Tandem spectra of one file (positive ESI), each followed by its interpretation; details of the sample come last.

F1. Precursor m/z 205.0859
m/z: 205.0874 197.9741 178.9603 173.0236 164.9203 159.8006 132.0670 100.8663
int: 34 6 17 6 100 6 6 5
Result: Likely inorganic or metal-containing ion. This scan alone may not settle the call. Observed at 0.8 min.

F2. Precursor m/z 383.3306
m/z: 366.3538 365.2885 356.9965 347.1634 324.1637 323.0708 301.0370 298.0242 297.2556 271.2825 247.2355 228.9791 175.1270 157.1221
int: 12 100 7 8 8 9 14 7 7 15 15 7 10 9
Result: Fragments with one fitting formula: 157.1221 C9H17O2+. No confident formula. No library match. Observed at 5.9 min.

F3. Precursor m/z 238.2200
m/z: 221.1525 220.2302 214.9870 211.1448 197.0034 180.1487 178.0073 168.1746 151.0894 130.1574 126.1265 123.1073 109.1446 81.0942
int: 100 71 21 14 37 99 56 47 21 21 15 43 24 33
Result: No confident formula. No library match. Observed at 6.0 min.

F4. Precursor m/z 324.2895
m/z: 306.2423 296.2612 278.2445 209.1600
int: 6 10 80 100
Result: Best ion formula, uncertain: C20H38NO2+. Much of the strong signal is not assigned to this ion. Observed at 7.6 min.

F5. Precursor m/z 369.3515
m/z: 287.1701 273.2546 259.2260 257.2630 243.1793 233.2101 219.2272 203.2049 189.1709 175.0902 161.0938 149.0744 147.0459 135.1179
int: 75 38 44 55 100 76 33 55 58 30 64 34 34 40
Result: Composition C27H45+; not identified further. This scan alone may not settle the call. Much of the strong signal is not assigned to this ion. Observed at 11.3 min.

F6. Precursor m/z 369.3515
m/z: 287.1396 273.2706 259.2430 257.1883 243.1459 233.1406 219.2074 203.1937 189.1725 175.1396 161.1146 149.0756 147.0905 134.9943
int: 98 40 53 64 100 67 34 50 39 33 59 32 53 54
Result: Composition C27H45+; not identified further. This scan alone may not settle the call. Much of the strong signal is not assigned to this ion. Observed at 12.7 min.

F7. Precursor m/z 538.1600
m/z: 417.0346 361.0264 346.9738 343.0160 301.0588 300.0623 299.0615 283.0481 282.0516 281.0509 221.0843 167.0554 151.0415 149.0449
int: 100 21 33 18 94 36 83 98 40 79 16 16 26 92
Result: Fragments with one fitting formula: 149.0449 C5H9O5+. No confident formula. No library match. Observed at 18.8 min.

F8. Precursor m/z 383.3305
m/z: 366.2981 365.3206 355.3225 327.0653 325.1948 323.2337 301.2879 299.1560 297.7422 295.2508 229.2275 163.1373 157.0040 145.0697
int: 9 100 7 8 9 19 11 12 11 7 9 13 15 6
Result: Likely formula C27H42O ([M+H]+, ion C27H43O+). Observed at 18.9 min.
Ranked candidates: 7-dehydrodesmosterol, CC(C)=CCCC(C)C1CCC2C3=CC=C4CC(O)CCC4(C)C3CCC21C as [M+H]+ (0.47); cholesta-5,7-dien-3beta,25-diol, CC(CCCC(C)(C)O)C1CCC2C3=CC=C4CC(O)CCC4(C)C3CCC21C as [M+H-H2O]+ (0.04); CC(C)CCCC(C)C1CCC2C3=CC=C4CC(O)CCC4(C)C3=CCC21C as [M+H]+ (0.03); none of these (0.46)
Peaks: m/z 365.3206 C27H41+ loss of H2O

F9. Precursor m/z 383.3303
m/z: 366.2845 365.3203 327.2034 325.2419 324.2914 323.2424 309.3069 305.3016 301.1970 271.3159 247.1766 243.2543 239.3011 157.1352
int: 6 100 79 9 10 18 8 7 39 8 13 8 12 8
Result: Best ion formula, uncertain: C27H43O+. Observed at 22.1 min.

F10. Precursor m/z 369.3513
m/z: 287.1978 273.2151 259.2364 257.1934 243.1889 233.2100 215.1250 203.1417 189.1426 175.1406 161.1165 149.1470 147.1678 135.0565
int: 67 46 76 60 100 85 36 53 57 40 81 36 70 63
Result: Composition C27H45+; not identified further. This scan alone may not settle the call. Much of the strong signal is not assigned to this ion. Observed at 23.6 min.

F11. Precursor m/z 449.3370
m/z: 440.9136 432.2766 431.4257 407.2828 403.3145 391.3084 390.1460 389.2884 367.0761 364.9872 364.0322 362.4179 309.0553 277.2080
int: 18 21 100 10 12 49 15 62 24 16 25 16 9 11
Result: Composition C26H45N2O4+; not identified further. This scan alone may not settle the call. Much of the strong signal is not assigned to this ion. Observed at 23.9 min.

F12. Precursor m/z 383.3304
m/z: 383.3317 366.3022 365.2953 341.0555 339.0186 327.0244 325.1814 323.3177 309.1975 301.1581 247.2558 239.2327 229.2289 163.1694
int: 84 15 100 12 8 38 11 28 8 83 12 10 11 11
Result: Best ion formula, uncertain: C27H43O+. This scan alone may not settle the call. Much of the strong signal is not assigned to this ion. Observed at 23.9 min.

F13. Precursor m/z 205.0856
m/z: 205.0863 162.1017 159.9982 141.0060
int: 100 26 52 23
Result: Best ion formula, uncertain: C12H13O3+. Observed at 27.3 min.

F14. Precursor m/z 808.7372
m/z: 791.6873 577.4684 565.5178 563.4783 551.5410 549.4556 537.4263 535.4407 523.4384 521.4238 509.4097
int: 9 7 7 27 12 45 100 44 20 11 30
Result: Best ion formula, uncertain: C50H98NO6+. Much of the strong signal is not assigned to this ion. Observed at 27.4 min.

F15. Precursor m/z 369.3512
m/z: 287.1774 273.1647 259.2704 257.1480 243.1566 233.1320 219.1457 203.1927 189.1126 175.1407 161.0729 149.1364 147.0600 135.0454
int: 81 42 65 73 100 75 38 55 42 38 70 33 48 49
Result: Composition C27H45+; not identified further. This scan alone may not settle the call. Much of the strong signal is not assigned to this ion. Observed at 34.0 min.

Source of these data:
Mass spectrometer: LTQ Velos ETD
Run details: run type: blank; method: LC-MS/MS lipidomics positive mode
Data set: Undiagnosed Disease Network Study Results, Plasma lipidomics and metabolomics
